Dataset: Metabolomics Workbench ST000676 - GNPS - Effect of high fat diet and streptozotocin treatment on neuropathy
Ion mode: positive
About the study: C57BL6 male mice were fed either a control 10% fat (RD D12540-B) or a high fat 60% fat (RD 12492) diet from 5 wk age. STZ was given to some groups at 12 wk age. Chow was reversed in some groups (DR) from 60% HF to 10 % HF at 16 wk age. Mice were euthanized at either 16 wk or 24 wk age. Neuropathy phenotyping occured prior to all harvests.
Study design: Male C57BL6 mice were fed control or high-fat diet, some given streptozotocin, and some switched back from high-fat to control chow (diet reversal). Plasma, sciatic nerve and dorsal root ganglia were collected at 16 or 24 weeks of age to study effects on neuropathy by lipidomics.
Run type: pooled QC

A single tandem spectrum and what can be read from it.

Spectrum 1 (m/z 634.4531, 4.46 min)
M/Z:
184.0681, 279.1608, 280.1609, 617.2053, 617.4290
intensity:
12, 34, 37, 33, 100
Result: Losses from the precursor: NH3 to 617.4290.
